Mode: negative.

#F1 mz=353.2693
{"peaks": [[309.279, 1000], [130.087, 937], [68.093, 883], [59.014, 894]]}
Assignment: The ion is C21H37O4-. The spectrum may be mixed. Retention time: 3.9 min. Collision energy 30.

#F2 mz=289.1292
{"peaks": [[289.131, 242, "C13H21O7- precursor"], [228.975, 104], [144.011, 104], [113.060, 127, "C6H9O2-"], [60.017, 162], [59.014, 1000, "C2H3O2-"]]}
Assignment: Best ion formula, uncertain: C13H21O7-. (p = 0.87) The spectrum may be mixed. Retention time: 3.9 min. Collision energy 30.

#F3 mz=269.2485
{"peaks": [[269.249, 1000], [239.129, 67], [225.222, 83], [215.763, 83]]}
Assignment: The ion is C17H33O2-. The spectrum may be mixed. Retention time: 3.9 min. Collision energy 30.

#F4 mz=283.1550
{"peaks": [[283.156, 1000, "C15H23O5- precursor"], [83.050, 722, "C5H7O-"], [59.014, 918, "C2H3O2-"], [57.034, 788, "C3H5O-"]]}
Assignment: Likely formula C15H24O5 ([M-H]-, ion C15H23O5-). (p = 0.88) The spectrum may be mixed. Retention time: 3.9 min. Collision energy 30.

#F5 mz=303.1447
{"peaks": [[87.009, 267, "C3H3O3-"], [59.014, 1000, "C2H3O2-"], [54.994, 155]]}
Assignment: Best ion formula, uncertain: C14H23O7-. (p = 0.89) The spectrum may be mixed. Retention time: 3.9 min. Collision energy 30.

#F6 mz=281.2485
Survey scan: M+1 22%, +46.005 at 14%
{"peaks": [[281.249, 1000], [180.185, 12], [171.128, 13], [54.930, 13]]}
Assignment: Best ion formula, uncertain: C18H33O2-. Possibly formed in the source. Retention time: 3.9 min. Collision energy 30.

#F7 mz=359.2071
{"peaks": [[283.105, 120], [235.738, 115], [197.906, 119], [120.041, 117], [93.978, 142], [87.009, 176, "C3H3O3-"], [73.055, 112], [59.014, 1000, "C2H3O2-"], [56.944, 124]]}
Assignment: Best ion formula, uncertain: C18H31O7-. (p = 0.72) The spectrum may be mixed. Retention time: 3.9 min. Collision energy 30.

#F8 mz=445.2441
{"peaks": [[383.295, 225], [347.258, 254], [59.898, 177], [59.014, 1000, "C2H3O2-"]]}
Assignment: Best ion formula, uncertain: C22H37O9-. This scan alone may not settle the call. (p = 0.74) The spectrum may be mixed. Retention time: 3.9 min. Collision energy 30.

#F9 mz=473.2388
{"peaks": [[432.224, 178], [87.009, 303, "C3H3O3-"], [59.014, 1000, "C2H3O2-"]]}
Assignment: Best ion formula, uncertain: C23H37O10-. This ion alone may not settle the call. (p = 0.76) The spectrum may be mixed. Retention time: 3.9 min. Collision energy 30.

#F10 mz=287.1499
{"peaks": [[227.973, 124], [227.202, 75], [203.973, 89], [101.007, 42], [87.008, 52, "C3H3O3-"], [59.014, 1000, "C2H3O2-"]]}
Assignment: Best ion formula, uncertain: C14H23O6-. (p = 0.57) The spectrum may be mixed. Retention time: 3.9 min. Collision energy 30.

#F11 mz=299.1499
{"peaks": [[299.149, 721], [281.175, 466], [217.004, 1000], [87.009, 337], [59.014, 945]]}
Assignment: The ion is C15H23O6-. This ion alone may not settle the call. The spectrum may be mixed. Retention time: 3.9 min. Collision energy 30.

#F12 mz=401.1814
{"peaks": [[341.197, 476], [256.718, 143], [81.943, 142], [59.014, 1000, "C2H3O2-"]]}
Assignment: Best ion formula, uncertain: C19H29O9-. (p = 0.64) The spectrum may be mixed. Retention time: 3.9 min. Collision energy 30.

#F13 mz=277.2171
{"peaks": [[277.218, 1000, "C18H29O2- precursor"], [91.120, 288], [82.096, 306], [59.014, 716, "C2H3O2-"]]}
Assignment: Best ion formula, uncertain: C18H29O2-. (p = 0.89) The spectrum may be mixed. Retention time: 3.9 min. Collision energy 30.

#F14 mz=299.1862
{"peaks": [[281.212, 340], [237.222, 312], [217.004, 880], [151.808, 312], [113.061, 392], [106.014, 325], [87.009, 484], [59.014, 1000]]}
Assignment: Best ion formula, uncertain: C16H27O5-. This scan alone may not settle the call. The spectrum may be mixed. Retention time: 3.9 min. Collision energy 30.

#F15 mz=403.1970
{"peaks": [[367.134, 165], [217.946, 141], [97.066, 194, "C6H9O-"], [59.014, 1000, "C2H3O2-"]]}
Assignment: Best ion formula, uncertain: C19H31O9-. (p = 0.64) The spectrum may be mixed. Retention time: 3.9 min. Collision energy 30.

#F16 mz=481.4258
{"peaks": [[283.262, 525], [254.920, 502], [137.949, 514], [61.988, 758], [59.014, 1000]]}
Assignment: Best ion formula, uncertain: C30H57O4-. This scan alone may not settle the call. The spectrum may be mixed. Retention time: 3.9 min. Collision energy 30.

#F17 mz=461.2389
{"peaks": [[357.789, 122], [228.153, 127], [92.037, 131], [61.988, 132], [59.014, 1000, "C2H3O2-"]]}
Assignment: Best ion formula, uncertain: C22H37O10-. (p = 0.68) The spectrum may be mixed. Retention time: 3.9 min. Collision energy 30.

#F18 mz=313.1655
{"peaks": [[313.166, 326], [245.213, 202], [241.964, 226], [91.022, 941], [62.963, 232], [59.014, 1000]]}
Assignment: Best ion formula, uncertain: C16H25O6-. This scan alone may not settle the call. The spectrum may be mixed. Retention time: 3.9 min. Collision energy 30.

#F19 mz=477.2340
{"peaks": [[275.110, 283], [220.209, 333], [201.051, 274], [99.044, 292, "C5H7O2-"], [97.066, 517, "C6H9O-"], [59.014, 1000, "C2H3O2-"], [57.035, 420, "C3H5O-"]]}
Assignment: Best ion formula, uncertain: C22H37O11-. (p = 0.57) The spectrum may be mixed. Retention time: 3.9 min. Collision energy 30.

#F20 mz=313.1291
{"peaks": [[143.071, 163, "C7H11O3-"], [118.081, 207], [91.022, 446], [59.014, 1000, "C2H3O2-"]]}
Assignment: Best ion formula, uncertain: C15H21O7-. (p = 0.86) The spectrum may be mixed. Retention time: 3.9 min. Collision energy 30.

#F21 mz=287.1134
{"peaks": [[287.114, 158, "C13H19O7- precursor"], [227.975, 83], [227.203, 154], [87.009, 99, "C3H3O3-"], [59.014, 1000, "C2H3O2-"]]}
Assignment: Best ion formula, uncertain: C13H19O7-. (p = 0.56) The spectrum may be mixed. Retention time: 3.9 min. Collision energy 30.

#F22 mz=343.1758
{"peaks": [[268.192, 207], [134.977, 205], [87.009, 390, "C3H3O3-"], [62.961, 202], [59.014, 1000, "C2H3O2-"], [53.078, 212]]}
Assignment: Best ion formula, uncertain: C17H27O7-. (p = 0.87) The spectrum may be mixed. Retention time: 3.9 min. Collision energy 30.

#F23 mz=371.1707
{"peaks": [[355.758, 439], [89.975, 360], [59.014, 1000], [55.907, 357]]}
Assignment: Best ion formula, uncertain: C18H27O8-. The spectrum may be mixed. Retention time: 3.9 min. Collision energy 30.

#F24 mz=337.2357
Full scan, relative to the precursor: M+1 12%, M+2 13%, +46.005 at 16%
{"peaks": [[337.232, 202], [255.233, 1000, "C16H31O2- (loss of C2H3NaO2)"], [125.152, 141], [116.089, 126], [59.014, 193, "C2H3O2-"]]}
Assignment: Best ion formula, uncertain: C18H34NaO4-. This ion alone may not settle the call. (p = 0.89). Retention time: 3.9 min. Collision energy 30.

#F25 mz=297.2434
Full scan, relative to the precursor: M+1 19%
{"peaks": [[297.243, 1000, "C18H33O3- precursor"], [253.253, 92, "C17H33O- (loss of CO2)"], [153.818, 22], [121.030, 20], [59.014, 38, "C2H3O2-"]]}
Assignment: Likely formula C18H34O3 ([M-H]-, ion C18H33O3-). (p = 0.81). Retention time: 3.9 min. Collision energy 30.

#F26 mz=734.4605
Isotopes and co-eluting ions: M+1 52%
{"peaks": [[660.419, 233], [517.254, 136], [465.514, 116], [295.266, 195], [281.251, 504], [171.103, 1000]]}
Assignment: Best ion formula, uncertain: C37H69NO11P-. Retention time: 3.9 min. Collision energy 30.

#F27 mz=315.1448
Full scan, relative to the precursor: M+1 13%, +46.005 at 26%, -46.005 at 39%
{"peaks": [[315.143, 305, "C15H23O7- precursor"], [297.243, 215], [255.233, 180], [221.200, 128], [87.009, 262, "C3H3O3-"], [59.014, 1000, "C2H3O2-"]]}
Assignment: Best ion formula, uncertain: C15H23O7-. (p = 0.58). Retention time: 3.9 min. Collision energy 30.

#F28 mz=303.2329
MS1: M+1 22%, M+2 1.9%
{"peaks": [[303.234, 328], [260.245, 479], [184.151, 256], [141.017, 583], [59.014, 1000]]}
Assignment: The ion is C20H31O2-. This scan alone may not settle the call. Retention time: 3.9 min. Collision energy 30.

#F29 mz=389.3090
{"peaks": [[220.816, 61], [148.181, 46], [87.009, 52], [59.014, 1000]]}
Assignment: The ion is C21H42NO5-. The selected precursor is its M+1 isotope peak. (p = 0.95) The spectrum may be mixed. Retention time: 3.9 min. Collision energy 30.

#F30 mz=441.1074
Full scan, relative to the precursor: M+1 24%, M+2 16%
{"peaks": [[441.109, 136, "C20H18ClN6O4- precursor"], [425.076, 1000, "C19H14ClN6O4- (loss of CH4)"], [357.015, 174], [293.071, 89], [286.984, 41], [225.007, 86, "C9H6ClN2O3-"], [188.909, 51], [112.043, 43], [110.058, 42], [59.014, 157, "C2H3O2-"]]}
Assignment: Best ion formula, uncertain: C20H18ClN6O4-. This scan alone may not settle the call. (p = 0.70). Retention time: 3.9 min. Collision energy 30.
Structure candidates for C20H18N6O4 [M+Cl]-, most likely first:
  CC(=O)OCCN(CCC#N)c1ccc(N=Nc2ccc([N+](=O)[O-])cc2C#N)cc1 0.29
  not listed 0.71

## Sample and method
Organism or sample type: Caenorhabditis elegans
Acquired on: Thermo Orbitrap ID-X Tribrid
Preparation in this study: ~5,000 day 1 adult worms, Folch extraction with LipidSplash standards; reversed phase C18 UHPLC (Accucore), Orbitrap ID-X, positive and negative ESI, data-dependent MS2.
Method: negative mode lipidomics, C18
Genotype: osm-8(dr170) mutant
Medium: NGM plates with OP50, 51 mM NaCl
Time: day 1 adult
Material: whole worms (day 1 adults)
Title: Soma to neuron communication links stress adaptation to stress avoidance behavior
